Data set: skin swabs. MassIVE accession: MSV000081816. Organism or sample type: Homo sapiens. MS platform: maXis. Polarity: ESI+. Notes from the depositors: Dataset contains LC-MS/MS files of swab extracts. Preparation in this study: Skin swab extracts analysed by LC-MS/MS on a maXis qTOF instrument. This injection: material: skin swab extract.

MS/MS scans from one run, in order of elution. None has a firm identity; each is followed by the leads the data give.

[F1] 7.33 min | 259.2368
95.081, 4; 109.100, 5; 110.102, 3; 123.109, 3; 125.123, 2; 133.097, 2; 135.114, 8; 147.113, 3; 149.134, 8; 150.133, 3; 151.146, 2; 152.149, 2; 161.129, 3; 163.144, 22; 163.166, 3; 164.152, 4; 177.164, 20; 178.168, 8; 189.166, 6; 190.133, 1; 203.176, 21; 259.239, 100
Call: Tentative formulas, best first: C14H31N2O2+, score 0.11.

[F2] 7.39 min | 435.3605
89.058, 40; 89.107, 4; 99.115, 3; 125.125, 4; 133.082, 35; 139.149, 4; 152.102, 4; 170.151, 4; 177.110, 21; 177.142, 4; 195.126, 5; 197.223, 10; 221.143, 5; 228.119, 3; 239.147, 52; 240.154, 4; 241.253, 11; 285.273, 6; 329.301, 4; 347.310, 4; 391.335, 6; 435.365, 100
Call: Small ions: 139.149 C10H19+, 99.115 C7H15+, 89.107 C4H13N2+, 89.058 C4H9O2+.

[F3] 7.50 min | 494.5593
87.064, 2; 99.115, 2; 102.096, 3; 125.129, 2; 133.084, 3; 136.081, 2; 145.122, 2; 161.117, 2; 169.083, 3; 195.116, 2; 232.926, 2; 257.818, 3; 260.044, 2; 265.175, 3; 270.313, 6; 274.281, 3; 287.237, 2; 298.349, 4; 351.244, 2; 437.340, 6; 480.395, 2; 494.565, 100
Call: Ion formula probably C34H72N+. This scan alone may not settle the call.

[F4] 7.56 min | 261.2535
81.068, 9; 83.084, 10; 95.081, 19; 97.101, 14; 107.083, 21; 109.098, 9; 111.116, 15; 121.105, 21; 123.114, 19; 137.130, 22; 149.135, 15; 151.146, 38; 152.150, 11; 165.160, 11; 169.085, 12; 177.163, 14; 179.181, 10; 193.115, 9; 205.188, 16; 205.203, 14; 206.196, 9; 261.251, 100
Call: Small ions: 111.116 C8H15+, 97.101 C7H13+, 83.084 C6H11+.

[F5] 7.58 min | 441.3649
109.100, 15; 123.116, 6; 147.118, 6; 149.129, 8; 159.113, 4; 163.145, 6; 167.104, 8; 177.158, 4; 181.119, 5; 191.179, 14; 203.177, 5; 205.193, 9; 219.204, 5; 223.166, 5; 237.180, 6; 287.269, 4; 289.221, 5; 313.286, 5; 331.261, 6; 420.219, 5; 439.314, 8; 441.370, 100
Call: Tentative formulas, best first: C25H49N2O4+, score 0.15.

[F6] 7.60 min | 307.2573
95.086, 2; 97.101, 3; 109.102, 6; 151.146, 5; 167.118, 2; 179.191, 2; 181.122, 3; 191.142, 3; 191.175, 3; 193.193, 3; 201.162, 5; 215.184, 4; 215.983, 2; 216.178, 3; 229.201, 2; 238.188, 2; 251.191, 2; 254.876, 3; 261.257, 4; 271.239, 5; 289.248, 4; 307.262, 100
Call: Ion formula probably C20H33O2+. The selected precursor is its M+2 isotope peak.

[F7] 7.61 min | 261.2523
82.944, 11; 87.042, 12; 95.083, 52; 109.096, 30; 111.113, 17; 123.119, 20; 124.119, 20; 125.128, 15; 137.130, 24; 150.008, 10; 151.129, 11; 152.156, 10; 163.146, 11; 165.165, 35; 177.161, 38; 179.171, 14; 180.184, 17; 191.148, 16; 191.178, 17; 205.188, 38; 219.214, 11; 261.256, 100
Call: Mass differences fit C4H8 to 205.188.

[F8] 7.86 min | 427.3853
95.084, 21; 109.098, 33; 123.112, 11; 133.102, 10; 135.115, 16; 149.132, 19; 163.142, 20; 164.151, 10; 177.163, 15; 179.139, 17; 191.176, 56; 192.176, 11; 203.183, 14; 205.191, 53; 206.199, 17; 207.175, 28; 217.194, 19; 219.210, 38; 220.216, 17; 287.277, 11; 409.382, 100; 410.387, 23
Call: Small ions: 163.142 C7H19N2O2+. Tentative formulas, best first: C25H51N2O3+, score 0.19.

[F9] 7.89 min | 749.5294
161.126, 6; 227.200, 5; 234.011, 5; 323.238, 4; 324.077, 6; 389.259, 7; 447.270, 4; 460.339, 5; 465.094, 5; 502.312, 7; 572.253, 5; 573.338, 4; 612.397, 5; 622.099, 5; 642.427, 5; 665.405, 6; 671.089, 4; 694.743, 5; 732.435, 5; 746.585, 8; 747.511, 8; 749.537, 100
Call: Ion formula probably C38H78NaO12+. Another ion of the same compound would help confirm this.

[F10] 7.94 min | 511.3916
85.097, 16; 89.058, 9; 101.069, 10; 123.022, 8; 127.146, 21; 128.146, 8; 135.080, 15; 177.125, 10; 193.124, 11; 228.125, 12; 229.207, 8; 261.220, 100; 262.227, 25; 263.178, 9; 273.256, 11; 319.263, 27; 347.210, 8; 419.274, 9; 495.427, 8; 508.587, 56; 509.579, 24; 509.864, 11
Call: Small ions: 127.146 C9H19+, 101.069 C4H9N2O+, 89.058 C4H9O2+.

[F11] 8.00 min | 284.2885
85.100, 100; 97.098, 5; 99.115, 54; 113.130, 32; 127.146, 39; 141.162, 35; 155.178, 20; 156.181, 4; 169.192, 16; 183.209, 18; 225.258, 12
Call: Not annotated.

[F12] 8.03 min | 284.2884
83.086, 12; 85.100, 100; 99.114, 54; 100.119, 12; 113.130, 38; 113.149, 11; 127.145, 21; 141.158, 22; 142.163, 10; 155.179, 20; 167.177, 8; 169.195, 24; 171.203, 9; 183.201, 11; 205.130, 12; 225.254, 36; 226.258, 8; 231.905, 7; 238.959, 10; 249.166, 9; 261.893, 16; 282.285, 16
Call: Small ions: 83.086 C6H11+.

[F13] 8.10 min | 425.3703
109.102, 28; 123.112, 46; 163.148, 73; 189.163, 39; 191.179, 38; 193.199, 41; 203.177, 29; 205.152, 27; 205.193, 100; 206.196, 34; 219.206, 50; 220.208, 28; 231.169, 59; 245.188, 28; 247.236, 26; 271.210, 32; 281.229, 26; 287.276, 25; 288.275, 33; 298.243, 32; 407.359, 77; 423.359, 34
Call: Mass differences fit H2O to 407.359. Tentative formulas, best first: C25H49N2O3+, score 0.81. Top candidate: [M+H]+ of C25H48N2O3. Assuming C25H49N2O3+: peaks explained: 407.359 C25H47N2O2+, 247.236 C13H31N2O2+, 245.188 C12H25N2O3+, 231.169 C11H23N2O3+, 220.208 C15H26N+, 219.206 C11H27N2O2+, 205.152 C9H21N2O3+, 203.177 C10H23N2O2+, 191.179 C14H23+, 189.163 C14H21+, 163.148 C12H19+, 109.102 C8H13+.

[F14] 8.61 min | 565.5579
228.117, 9; 281.298, 19 C18H37N2+; 282.278, 62 C18H36NO+; 283.282, 15; 299.305, 16 C18H39N2O+; 309.328, 13 C20H41N2+; 310.308, 72 C20H40NO+; 311.312, 18; 312.308, 5; 327.339, 21 C20H43N2O+; 328.344, 3; 563.479, 3; 565.566, 100 C36H73N2O2+ (precursor)
Call: Likely N-[2-(hexadecanoylamino)ethyl]octadecanamide, CCCCCCCCCCCCCCCCCC(=O)NCCNC(=O)CCCCCCCCCCCCCCC or a close isomer (C36H72N2O2, [M+H]+). Confidence 0.72.
Possible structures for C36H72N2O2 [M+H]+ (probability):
- N-[2-(hexadecanoylamino)ethyl]octadecanamide, CCCCCCCCCCCCCCCCCC(=O)NCCNC(=O)CCCCCCCCCCCCCCC, p=72%
- not listed, p=28%

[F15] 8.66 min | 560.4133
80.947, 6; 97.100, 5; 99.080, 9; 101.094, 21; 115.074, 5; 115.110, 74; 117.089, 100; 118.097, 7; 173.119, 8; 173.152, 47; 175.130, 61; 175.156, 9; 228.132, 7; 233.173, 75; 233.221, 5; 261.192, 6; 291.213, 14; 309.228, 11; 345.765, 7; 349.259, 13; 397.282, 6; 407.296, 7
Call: Small ions: 118.097 C4H12N3O+, 97.100 C7H13+.

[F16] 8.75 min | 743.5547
115.073, 7; 117.091, 10 C6H13O2+; 125.060, 8 C7H9O2+; 175.106, 15; 193.128, 10; 196.903, 8; 221.129, 7 C10H22O3P+; 248.201, 7; 252.163, 9; 261.219, 100 C18H29O+; 261.263, 10; 262.218, 11; 263.239, 10 C18H31O+; 301.244, 11; 309.194, 7; 319.257, 51; 359.294, 9 C24H39O2+; 367.244, 7; 425.241, 8; 426.271, 8; 493.386, 15; 741.458, 9
Call: Ion formula probably C42H80O8P+. Another ion of the same compound would help confirm this. Confidence 0.66.

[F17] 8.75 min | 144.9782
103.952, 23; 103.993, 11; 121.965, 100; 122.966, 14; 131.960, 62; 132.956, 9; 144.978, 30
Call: Reads as inorganic or metal-containing ion. Confidence 0.80.

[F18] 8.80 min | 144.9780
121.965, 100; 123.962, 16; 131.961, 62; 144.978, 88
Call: Reads as inorganic or metal-containing ion. This scan alone may not settle the call. Confidence 0.78.

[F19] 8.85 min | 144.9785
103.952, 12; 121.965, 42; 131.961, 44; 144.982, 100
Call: Reads as inorganic or metal-containing ion. Confidence 0.80.

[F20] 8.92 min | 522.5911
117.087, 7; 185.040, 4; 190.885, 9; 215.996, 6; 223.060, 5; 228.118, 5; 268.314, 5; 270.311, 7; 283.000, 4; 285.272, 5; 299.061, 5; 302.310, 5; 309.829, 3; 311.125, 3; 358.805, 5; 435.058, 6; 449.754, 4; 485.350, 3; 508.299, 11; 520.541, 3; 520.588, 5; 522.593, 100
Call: Ion formula probably C36H76N+. This scan alone may not settle the call.

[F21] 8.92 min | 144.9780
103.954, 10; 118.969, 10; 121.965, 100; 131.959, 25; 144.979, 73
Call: Reads as inorganic or metal-containing ion. This scan alone may not settle the call. Confidence 0.75.

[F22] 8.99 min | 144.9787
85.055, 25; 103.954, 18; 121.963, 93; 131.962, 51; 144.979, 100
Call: Reads as inorganic or metal-containing ion. Confidence 0.80.
